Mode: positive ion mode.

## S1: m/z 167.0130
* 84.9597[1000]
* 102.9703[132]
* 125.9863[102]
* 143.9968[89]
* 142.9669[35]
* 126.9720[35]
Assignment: Likely inorganic or metal-containing ion. Retention 4.2 min.

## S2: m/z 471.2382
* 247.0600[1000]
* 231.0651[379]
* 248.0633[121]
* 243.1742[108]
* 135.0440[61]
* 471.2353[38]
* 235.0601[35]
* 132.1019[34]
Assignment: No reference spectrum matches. Ranked ion formulas (unconfirmed): C19H41N2O7P2+ (score 0.30, explains 95%). Retention 4.2 min.

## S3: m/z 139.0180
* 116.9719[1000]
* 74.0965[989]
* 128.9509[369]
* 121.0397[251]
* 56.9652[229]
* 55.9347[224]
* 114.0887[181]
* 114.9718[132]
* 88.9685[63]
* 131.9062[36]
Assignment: Likely inorganic or metal-containing ion. Retention 4.2 min.

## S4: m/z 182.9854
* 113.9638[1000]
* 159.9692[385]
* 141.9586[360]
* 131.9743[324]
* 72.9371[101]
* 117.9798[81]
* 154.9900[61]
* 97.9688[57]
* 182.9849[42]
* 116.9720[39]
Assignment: Likely inorganic or metal-containing ion. Retention 4.3 min.

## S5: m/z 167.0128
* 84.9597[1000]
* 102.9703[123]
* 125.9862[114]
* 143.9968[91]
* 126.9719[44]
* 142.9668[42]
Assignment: Likely inorganic or metal-containing ion. Retention 4.5 min.

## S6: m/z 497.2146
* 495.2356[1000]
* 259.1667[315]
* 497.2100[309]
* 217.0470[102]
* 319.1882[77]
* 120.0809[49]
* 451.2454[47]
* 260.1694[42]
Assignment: Tentative composition C26H34NaO8+. This scan alone may not settle the call. Retention 4.6 min.

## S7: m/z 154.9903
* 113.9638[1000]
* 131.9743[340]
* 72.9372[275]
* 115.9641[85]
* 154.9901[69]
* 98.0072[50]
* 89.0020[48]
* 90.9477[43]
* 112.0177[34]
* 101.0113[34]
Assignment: Likely inorganic or metal-containing ion. Retention 4.6 min.

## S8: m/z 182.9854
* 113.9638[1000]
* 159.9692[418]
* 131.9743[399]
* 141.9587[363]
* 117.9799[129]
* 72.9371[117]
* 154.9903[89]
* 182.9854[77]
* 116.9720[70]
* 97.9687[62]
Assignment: Likely inorganic or metal-containing ion. Retention 4.7 min.

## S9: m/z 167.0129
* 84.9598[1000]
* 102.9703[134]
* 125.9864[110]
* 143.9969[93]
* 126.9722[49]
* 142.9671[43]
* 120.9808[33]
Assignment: Likely inorganic or metal-containing ion. Retention 4.8 min.

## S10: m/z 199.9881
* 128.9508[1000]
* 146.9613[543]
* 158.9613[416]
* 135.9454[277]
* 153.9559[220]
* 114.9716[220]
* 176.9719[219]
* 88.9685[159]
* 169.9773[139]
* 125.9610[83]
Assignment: Likely inorganic or metal-containing ion. Retention 5.1 min.

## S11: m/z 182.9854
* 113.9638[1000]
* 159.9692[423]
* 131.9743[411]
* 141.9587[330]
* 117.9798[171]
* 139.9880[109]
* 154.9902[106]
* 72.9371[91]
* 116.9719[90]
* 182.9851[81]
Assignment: Likely inorganic or metal-containing ion. Retention 5.1 min.

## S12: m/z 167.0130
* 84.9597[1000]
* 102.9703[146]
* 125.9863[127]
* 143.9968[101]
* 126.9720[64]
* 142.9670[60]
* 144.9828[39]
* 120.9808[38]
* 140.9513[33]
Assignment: Likely inorganic or metal-containing ion. Retention 5.2 min.

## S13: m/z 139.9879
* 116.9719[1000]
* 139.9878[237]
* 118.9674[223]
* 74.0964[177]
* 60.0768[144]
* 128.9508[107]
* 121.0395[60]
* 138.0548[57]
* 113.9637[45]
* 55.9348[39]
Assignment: Likely inorganic or metal-containing ion. Retention 5.3 min.

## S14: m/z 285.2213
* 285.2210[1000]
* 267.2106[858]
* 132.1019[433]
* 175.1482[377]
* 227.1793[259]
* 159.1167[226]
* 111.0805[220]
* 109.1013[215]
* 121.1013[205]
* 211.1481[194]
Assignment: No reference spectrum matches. Formula: undetermined. Precursor loses H2O to 267.2106. Low-mass fragments fit 159.1167 C12H15+, 121.1013 C9H13+, 111.0805 C7H11O+, 109.1013 C8H13+. Retention 5.4 min.

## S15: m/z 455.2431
* 231.0651[1000] (C13H11O4+)
* 219.0652[389] (C12H11O4+)
* 175.1231[363]
* 135.0440[264] (C8H7O2+)
* 453.3473[251]
* 232.0686[164]
* 135.1168[129] (C10H15+)
* 363.1592[127]
* 81.0699[125] (C6H9+)
* 95.0857[111] (C7H11+)
Assignment: Tentative composition C27H35O6+. Retention 5.5 min.
Possible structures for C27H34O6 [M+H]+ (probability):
3-epiarigsugacin E, COc1ccc(-c2cc3c(c(=O)o2)CC2C(C)(CCC4(O)C(C)(C)C(O)CCC24C)O3)cc1 0.32
not listed 0.68

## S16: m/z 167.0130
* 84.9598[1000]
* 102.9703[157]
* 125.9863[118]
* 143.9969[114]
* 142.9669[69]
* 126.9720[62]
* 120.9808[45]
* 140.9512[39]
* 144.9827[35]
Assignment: Likely inorganic or metal-containing ion. Retention 5.5 min.

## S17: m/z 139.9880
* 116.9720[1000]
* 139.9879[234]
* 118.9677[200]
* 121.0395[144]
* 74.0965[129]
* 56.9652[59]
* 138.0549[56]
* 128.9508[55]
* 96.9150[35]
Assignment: Likely inorganic or metal-containing ion. Retention 5.5 min.

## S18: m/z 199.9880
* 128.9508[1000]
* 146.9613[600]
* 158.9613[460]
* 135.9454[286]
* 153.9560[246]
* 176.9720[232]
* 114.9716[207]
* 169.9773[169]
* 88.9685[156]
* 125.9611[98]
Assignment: Likely inorganic or metal-containing ion. Retention 5.6 min.

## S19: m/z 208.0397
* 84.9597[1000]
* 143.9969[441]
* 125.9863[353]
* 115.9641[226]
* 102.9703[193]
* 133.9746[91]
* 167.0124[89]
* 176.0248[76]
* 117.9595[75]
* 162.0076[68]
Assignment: Probably not a sample metabolite as such: calcium adduct ion, CaC7H10N3O2+. Retention 5.8 min.

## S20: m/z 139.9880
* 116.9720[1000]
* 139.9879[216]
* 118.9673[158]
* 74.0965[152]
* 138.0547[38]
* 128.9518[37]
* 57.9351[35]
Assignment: Likely inorganic or metal-containing ion. Retention 5.9 min.

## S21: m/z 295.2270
* 151.1117[1000] (C10H15O+)
* 277.2160[486] (C18H29O2+ (loss of H2O))
* 146.0237[406]
* 67.0544[381] (C5H7+)
* 81.0699[380] (C6H9+)
* 93.0700[352] (C7H9+)
* 107.0856[336] (C8H11+)
* 69.0700[297] (C5H9+)
* 95.0491[284] (C6H7O+)
* 133.1012[256] (C10H13+)
Assignment: A weak lead: FA 18:3;O, C18H30O3, [M+H]+. Retention 6.4 min.

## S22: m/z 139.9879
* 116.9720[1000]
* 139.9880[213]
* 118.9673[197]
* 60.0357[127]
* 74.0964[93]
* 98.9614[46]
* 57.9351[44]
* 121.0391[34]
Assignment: Likely inorganic or metal-containing ion. Retention 6.4 min.

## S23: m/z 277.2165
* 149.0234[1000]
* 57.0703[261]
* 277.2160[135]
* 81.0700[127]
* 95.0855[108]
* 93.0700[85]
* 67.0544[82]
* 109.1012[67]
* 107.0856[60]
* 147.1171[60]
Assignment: Composition C18H29O2+; not identified further. Some main peaks are unassigned, so the spectrum may be mixed. Retention 6.5 min.

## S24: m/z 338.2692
* 283.1457[1000]
* 296.2583[900] (C18H34NO2+ (loss of C2H2O))
* 338.2690[661] (C20H36NO3+ precursor)
* 227.0831[365]
* 139.1118[309] (C9H15O+)
* 261.2211[271] (C18H29O+ (loss of C2H7NO2))
* 310.2741[258] (C19H36NO2+ (loss of CO))
* 81.0700[250] (C6H9+)
* 95.0856[236] (C7H11+)
* 278.2482[206] (C18H32NO+ (loss of C2H4O2))
Assignment: Composition C20H36NO3+; not identified further. Retention 6.6 min.

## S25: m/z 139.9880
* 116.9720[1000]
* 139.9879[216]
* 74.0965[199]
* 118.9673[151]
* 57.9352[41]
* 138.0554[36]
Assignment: Likely inorganic or metal-containing ion. Retention 6.6 min.

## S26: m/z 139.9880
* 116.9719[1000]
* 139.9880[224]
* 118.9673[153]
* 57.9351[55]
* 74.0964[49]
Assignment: Likely inorganic or metal-containing ion. Retention 6.9 min.

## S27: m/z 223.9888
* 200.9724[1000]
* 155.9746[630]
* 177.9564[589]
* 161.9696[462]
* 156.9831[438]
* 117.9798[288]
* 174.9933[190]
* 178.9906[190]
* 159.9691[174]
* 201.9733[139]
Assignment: Likely inorganic or metal-containing ion. Retention 7.0 min.

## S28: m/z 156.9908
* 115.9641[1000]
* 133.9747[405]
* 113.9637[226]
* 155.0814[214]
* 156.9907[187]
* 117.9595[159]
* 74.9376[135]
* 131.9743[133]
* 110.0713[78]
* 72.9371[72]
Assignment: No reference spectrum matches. Formula: undetermined. Retention 7.1 min.

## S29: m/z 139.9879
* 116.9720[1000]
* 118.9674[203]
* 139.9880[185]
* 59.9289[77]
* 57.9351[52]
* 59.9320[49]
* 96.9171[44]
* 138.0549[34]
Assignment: Likely inorganic or metal-containing ion. Retention 7.3 min.

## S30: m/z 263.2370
* 95.0856[1000] (C7H11+)
* 81.0700[931] (C6H9+)
* 263.2368[931] (C18H31O+ precursor)
* 109.1013[873] (C8H13+)
* 67.0544[575] (C5H7+)
* 245.2263[526] (C18H29+ (loss of H2O))
* 121.1013[465] (C9H13+)
* 123.1169[437] (C9H15+)
* 107.0856[309] (C8H11+)
* 149.1325[308] (C11H17+)
Assignment: Composition C18H31O+; not identified further. Class: Fatty Acyls. Retention 7.4 min.

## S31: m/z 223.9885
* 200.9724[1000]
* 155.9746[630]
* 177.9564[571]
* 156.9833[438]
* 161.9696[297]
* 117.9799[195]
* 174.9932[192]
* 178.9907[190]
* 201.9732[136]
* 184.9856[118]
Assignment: Likely inorganic or metal-containing ion. Retention 7.5 min.

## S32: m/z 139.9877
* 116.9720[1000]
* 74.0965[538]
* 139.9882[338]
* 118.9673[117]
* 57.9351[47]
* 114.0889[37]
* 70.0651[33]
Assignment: Likely inorganic or metal-containing ion. Retention 7.8 min.

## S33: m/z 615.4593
* 615.4607[1000] (C36H64NaO6+ precursor)
* 335.2191[604] (C18H32NaO4+)
* 337.2347[285] (C18H34NaO4+)
* 319.2243[240] (C18H32NaO3+)
* 317.2087[150] (C18H30NaO3+)
* 599.4640[144]
* 336.2228[109]
* 338.2375[57]
* 321.2396[55] (C18H34NaO3+)
* 613.4421[53]
Assignment: C36H64NaO6+; most likely C36H64O6 as [M+Na]+. No structure assigned. Retention 8.6 min.

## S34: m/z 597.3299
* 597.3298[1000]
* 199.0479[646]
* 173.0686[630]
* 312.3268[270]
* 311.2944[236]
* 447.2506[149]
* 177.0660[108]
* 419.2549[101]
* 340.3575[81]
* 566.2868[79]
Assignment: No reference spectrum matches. Formula: undetermined. Precursor loses CH5N to 566.2868. Retention 8.6 min.

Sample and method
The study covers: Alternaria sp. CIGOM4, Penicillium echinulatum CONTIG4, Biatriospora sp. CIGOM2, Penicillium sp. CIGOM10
MS platform: Q Exactive Plus
This injection: material: rice culture organic extract
Project: CIGOM SELECTED 15 g 20210726 MASSIVE
Accession: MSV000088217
